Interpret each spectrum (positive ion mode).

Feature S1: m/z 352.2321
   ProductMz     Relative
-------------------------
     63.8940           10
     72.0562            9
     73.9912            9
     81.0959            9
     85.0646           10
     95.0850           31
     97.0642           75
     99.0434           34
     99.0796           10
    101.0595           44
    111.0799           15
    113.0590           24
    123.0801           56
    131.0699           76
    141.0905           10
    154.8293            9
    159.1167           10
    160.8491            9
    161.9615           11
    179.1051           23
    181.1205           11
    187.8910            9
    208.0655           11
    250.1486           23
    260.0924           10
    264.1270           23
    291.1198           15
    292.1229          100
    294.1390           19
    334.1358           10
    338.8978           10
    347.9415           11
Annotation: C16H34NO7+; most likely C16H30O7 as [M+NH4]+. No structure assigned. Estimated probability 0.71. It comes off at 4.6 min.
Peak formulas, by exact mass: 85.0646 C5H9O+; 95.0850 C7H11+; 97.0642 C6H9O+; 99.0434 C5H7O2+; 99.0796 C6H11O+; 101.0595 C5H9O2+; 111.0799 C7H11O+; 113.0590 C6H9O2+; 123.0801 C8H11O+; 131.0699 C6H11O3+; 141.0905 C8H13O2+; 159.1167 C12H15+; 179.1051 C11H15O2+

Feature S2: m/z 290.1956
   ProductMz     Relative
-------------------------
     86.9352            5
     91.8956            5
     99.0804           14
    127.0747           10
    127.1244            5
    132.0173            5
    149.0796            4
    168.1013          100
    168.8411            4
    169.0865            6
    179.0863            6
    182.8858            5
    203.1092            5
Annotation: The ion is C14H28NO5+. This scan alone may not settle the call. It comes off at 4.6 min.

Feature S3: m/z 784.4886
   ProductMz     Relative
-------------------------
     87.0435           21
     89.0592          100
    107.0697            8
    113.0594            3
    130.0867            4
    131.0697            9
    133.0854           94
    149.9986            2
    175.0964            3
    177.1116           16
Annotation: Likely HO-PEG17-OH, OCCOCCOCCOCCOCCOCCOCCOCCOCCOCCOCCOCCOCCOCCOCCOCCOCCO (C34H70O18, [M+NH4]+). Likely class: Organooxygen compounds. Estimated probability 0.87. It comes off at 4.6 min.
Peak formulas, by exact mass: 87.0435 C4H7O2+; 89.0592 C4H9O2+ (piece *CCOCCO); 107.0697 C4H11O3+ (piece *OCCOCCO); 131.0697 C6H11O3+; 133.0854 C6H13O3+ (piece *CCOCCOCCO); 177.1116 C8H17O4+ (piece *CCOCCOCCOCCO)
Chance of each structure for C34H70O18 [M+NH4]+: 0.87 HO-PEG17-OH, OCCOCCOCCOCCOCCOCCOCCOCCOCCOCCOCCOCCOCCOCCOCCOCCOCCO; 0.13 none of these

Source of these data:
Mass spectrometer: LTQ Orbitrap Elite
Sample: run type: standard; material: sea spray aerosol on filter
Data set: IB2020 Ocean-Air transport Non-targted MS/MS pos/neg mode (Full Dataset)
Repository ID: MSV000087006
